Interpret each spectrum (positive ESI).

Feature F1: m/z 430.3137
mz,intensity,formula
75.027,100,C3H7S+
92.053,27,C3H10NS+
95.085,8,C7H11+
107.086,8,C8H11+
119.085,5,C9H11+
121.101,4,C9H13+
135.117,7,C10H15+
161.132,6,C12H17+
215.179,8,C16H23+
229.195,5,C17H25+
260.028,4,
321.258,17,C24H33+
339.269,7,C24H35O+ loss of C3H9NS
430.313,55,C27H44NOS+ (precursor)
Result: C27H44NOS+; most likely C27H47NO3S as [M+H-2H2O]+. No structure assigned. This scan alone may not settle the call. Retention time: 5.9 min.
Candidates for C27H47NO3S [M+H-2H2O]+, with the chance of each: 17% CSCCNC(=O)CCC(C)C1CCC2C3C(O)CC4CC(O)CCC4(C)C3CCC12C; 8% CSCCNC(=O)CCC(C)C1CCC2C3CC(O)C4CC(O)CCC4(C)C3CCC12C (in silico); 3% CSCCNC(=O)CCC(C)C1CCC2C3CCC4CC(O)CCC4(C)C3CC(O)C12C; 72% none of these

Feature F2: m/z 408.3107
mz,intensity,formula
81.070,6,C6H9+
95.085,12,C7H11+
107.085,14,C8H11+
147.118,7,
149.132,6,C11H17+
159.117,10,C12H15+
199.148,5,C15H19+
213.163,10,C16H21+
319.242,6,C24H31+ loss of H11NO4
337.252,42,C24H33O+ loss of H9NO3
338.255,6,
355.263,100,C24H35O2+ loss of 2 H2O + NH3
356.266,11,
373.274,32,C24H37O3+ loss of H2O + NH3
Result: [M+NH4]+ of C24H38O4; a weak lead is 7alpha-hydroxy-3-oxo-5beta-cholan-24-oate, CC(CCC(=O)O)C1CCC2C3C(O)CC4CC(=O)CCC4(C)C3CCC12C or something close to it. Likely class: Steroids and steroid derivatives. Retention time: 5.8 min.
Candidates for C24H38O4 [M+NH4]+, with the chance of each: 30% Apocholic acid, CC(CCC(=O)O)C1CCC2=C3CCC4CC(O)CCC4(C)C3CC(O)C21C; 12% 7alpha-hydroxy-3-oxo-5beta-cholan-24-oate, CC(CCC(=O)O)C1CCC2C3C(O)CC4CC(=O)CCC4(C)C3CCC12C; 58% none of these

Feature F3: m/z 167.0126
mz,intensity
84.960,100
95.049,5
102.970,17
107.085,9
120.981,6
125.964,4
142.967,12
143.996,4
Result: Reads as inorganic or metal-containing ion. Retention time: 5.7 min.

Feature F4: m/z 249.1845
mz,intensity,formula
57.070,5,C4H9+
133.101,8,C10H13+
189.164,31,C14H21+ loss of C2H4O2
193.122,26,C12H17O2+ loss of C4H8
249.185,100,C16H25O2+ (precursor)
Result: C16H25O2+; most likely C16H24O2 as [M+H]+. No structure assigned. Retention time: 6.3 min.

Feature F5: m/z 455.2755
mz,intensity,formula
57.034,4,C3H5O+
57.070,6,C4H9+
69.070,6,C5H9+
83.086,7,C6H11+
95.085,4,C7H11+
97.101,8,C7H13+
98.984,43,H4O4P+
155.010,100,C3H8O5P+
173.021,12,C3H10O6P+
229.047,9,C6H14O7P+
Result: A weak lead: LPG O-15:1, C21H43O8P, [M+H]+. Retention time: 6.3 min.

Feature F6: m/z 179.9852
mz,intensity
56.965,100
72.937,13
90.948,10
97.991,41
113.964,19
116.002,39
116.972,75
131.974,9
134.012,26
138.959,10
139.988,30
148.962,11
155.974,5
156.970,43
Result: Reads as inorganic or metal-containing ion. Retention time: 6.4 min.

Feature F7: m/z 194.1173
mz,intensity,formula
58.066,21,C3H8N+
71.952,26,
111.968,11,
112.978,5,
119.085,3,C9H11+ loss of C2H5NO2
129.979,5,
130.989,10,
133.101,3,C10H13+ loss of CH3NO2
135.044,65,C8H7O2+ loss of C3H9N
148.977,8,
175.148,8,
194.117,100,C11H16NO2+ (precursor)
Result: C11H16NO2+; most likely C11H16NO2 as [M]+. No structure assigned. Retention time: 6.3 min.
Candidates for C11H16NO2 [M]+, with the chance of each: 48% (4-carboxyphenyl)methyl-trimethylazanium, C[N+](C)(C)Cc1ccc(C(=O)O)cc1; 3% (3-carboxyphenyl)methyl-trimethylazanium, C[N+](C)(C)Cc1cccc(C(=O)O)c1; 49% none of these

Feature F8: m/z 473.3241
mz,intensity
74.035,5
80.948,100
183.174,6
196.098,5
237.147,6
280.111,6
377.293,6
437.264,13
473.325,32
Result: Ion formula probably C29H45O5+. This scan alone may not settle the call. Some main peaks are unassigned, so the spectrum may be mixed. Retention time: 5.8 min.

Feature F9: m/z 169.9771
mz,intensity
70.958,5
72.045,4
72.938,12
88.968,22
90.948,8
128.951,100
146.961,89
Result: Reads as inorganic or metal-containing ion. Retention time: 6.0 min.

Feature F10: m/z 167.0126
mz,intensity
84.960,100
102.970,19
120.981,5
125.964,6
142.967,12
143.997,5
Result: Reads as inorganic or metal-containing ion. Retention time: 6.1 min.

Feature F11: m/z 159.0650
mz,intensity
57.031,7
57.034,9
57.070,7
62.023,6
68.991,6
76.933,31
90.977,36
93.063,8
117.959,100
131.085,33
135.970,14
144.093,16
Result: Reads as inorganic or metal-containing ion. This scan alone may not settle the call. Retention time: 6.1 min.

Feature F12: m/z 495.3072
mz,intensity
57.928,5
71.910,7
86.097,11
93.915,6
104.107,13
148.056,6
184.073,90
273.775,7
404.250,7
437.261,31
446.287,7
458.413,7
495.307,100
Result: Small ions: 104.107 C5H14NO+, 86.097 C5H12N+. Formula: undetermined. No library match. Retention time: 5.8 min.

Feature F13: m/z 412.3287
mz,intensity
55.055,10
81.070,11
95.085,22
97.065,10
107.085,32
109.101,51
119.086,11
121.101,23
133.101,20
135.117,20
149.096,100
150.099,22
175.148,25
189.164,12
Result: Composition C28H43O2+; not identified further. What was isolated is the M+1 isotope of that ion. Retention time: 6.1 min.

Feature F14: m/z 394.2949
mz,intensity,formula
81.070,4,C6H9+
95.085,10,C7H11+
96.044,100,C5H6NO+
394.295,92,C23H40NO4+ (precursor)
Result: Ion formula probably C23H40NO4+. Another ion of the same compound would help confirm this. Retention time: 5.9 min.

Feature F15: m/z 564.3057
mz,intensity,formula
86.097,17,C5H12N+
104.107,100,C5H14NO+
146.981,16,C2H5NaO4P+
505.233,22,C25H39NaO7P+ loss of C3H9N
Result: A weak lead: LPC 20:5, C28H48NO7P, [M+Na]+. Retention time: 5.8 min.

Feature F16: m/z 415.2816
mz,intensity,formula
73.055,3,
73.080,3,
85.029,8,C4H5O2+
95.085,4,C7H11+
119.086,23,C9H11+
281.212,5,C17H29O3+
415.281,100,C24H40NaO4+ (precursor)
Result: Ion formula probably C24H40NaO4+. Retention time: 5.7 min.

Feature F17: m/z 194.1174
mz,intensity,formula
58.066,20,C3H8N+
71.952,24,
81.070,7,C6H9+
93.070,5,C7H9+
111.968,18,
112.979,6,
129.979,7,
130.989,9,
135.044,67,C8H7O2+ loss of C3H9N
135.117,15,C10H15+ loss of CHNO2
136.047,5,
148.977,6,
177.128,5,
194.117,100,C11H16NO2+ (precursor)
Result: C11H16NO2+; most likely C11H16NO2 as [M]+. No structure assigned. Retention time: 5.8 min.
Candidates for C11H16NO2 [M]+, with the chance of each: 48% (4-carboxyphenyl)methyl-trimethylazanium, C[N+](C)(C)Cc1ccc(C(=O)O)cc1; 3% (3-carboxyphenyl)methyl-trimethylazanium, C[N+](C)(C)Cc1cccc(C(=O)O)c1; 49% none of these

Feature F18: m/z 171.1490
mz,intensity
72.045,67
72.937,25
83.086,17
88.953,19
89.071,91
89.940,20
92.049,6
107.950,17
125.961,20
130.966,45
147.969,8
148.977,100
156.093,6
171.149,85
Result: Ion formula probably C9H19N2O+. Retention time: 6.4 min.

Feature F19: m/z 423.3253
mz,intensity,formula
95.086,30,C7H11+
107.086,24,C8H11+
109.101,21,C8H13+
119.086,14,C9H11+
121.101,29,C9H13+
133.101,11,C10H13+
135.117,14,C10H15+
145.100,12,C11H13+
147.117,24,C11H15+
175.148,14,C13H19+
187.149,20,C14H19+
252.268,100,
270.279,43,
423.324,57,C29H43O2+ (precursor)
Result: Composition C29H43O2+; not identified further. This scan alone may not settle the call. Retention time: 6.0 min.

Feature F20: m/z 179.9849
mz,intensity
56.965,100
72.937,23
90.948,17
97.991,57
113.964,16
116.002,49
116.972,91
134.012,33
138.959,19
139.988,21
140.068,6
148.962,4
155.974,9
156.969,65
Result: Reads as inorganic or metal-containing ion. Retention time: 6.0 min.

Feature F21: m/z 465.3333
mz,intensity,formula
152.028,4,
268.251,4,
311.257,17,C19H35O3+
465.334,100,C29H46NaO3+ (precursor)
Result: C29H46NaO3+; most likely C29H46O3 as [M+Na]+. No structure assigned. Another ion of the same compound would help confirm this. Retention time: 6.3 min.

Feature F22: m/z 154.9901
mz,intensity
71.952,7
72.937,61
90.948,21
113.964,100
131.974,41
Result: Reads as inorganic or metal-containing ion. Retention time: 6.3 min.

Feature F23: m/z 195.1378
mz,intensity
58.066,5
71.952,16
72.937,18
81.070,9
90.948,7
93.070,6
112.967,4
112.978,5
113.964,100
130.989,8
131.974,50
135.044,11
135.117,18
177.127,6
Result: C12H19O2+; most likely C12H18O2 as [M+H]+. No structure assigned. Some main peaks are unassigned, so the spectrum may be mixed. Retention time: 5.8 min.

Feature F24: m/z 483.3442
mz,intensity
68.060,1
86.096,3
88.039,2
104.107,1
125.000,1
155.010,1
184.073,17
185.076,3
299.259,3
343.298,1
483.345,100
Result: Small ions: 104.107 C5H14NO+, 88.039 C3H6NO2+, 86.096 C5H12N+. Formula: undetermined. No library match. Retention time: 5.8 min.

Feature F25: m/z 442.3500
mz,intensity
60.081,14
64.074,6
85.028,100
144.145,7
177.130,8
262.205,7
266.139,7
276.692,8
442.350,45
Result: Small ions: 85.028 C4H5O2+, 60.081 C3H10N+. Formula: undetermined. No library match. Retention time: 6.3 min.

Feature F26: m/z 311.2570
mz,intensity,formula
55.018,9,C3H3O+
55.055,6,C4H7+
57.070,5,C4H9+
69.070,24,C5H9+
73.029,14,C3H5O2+
83.086,14,C6H11+
97.101,14,C7H13+
129.054,8,C6H9O3+
164.899,6,
176.927,6,
274.250,7,
283.206,7,
311.256,100,C19H35O3+ (precursor)
Result: A weak lead: MG 16:1, C19H36O4, [M+H-H2O]+. Retention time: 6.3 min.

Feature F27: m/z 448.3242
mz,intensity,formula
51.959,5,
75.026,100,C3H7S+
92.053,31,C3H10NS+
135.117,7,C10H15+
188.990,7,
215.179,7,C16H23+
298.256,7,C18H36NS+
321.257,7,C24H33+
339.269,14,C24H35O+
430.314,56,C27H44NOS+ loss of H2O
431.317,14,
448.323,10,C27H46NO2S+ (precursor)
Result: Ion formula probably C27H46NO2S+. Retention time: 5.9 min.
Candidates for C27H47NO3S [M+H-H2O]+, with the chance of each: 41% CSCCNC(=O)CCC(C)C1CCC2C3C(O)CC4CC(O)CCC4(C)C3CCC12C; 5% CSCCNC(=O)CCC(C)C1CCC2C3CCC4CC(O)CCC4(C)C3CC(O)C12C; 54% none of these

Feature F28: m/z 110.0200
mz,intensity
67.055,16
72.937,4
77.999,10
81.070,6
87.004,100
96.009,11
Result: Formula: undetermined. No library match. Retention time: 5.8 min.

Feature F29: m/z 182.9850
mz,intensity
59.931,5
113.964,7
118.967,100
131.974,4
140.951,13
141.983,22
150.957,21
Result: Reads as inorganic or metal-containing ion. Retention time: 6.3 min.

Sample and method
Source: Rattus
MS platform: Q Exactive
Preparation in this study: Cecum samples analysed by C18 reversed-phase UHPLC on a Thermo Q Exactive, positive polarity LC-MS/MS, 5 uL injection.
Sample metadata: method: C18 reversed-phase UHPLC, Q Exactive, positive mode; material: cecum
Study: SEED - Rat Cecum
MassIVE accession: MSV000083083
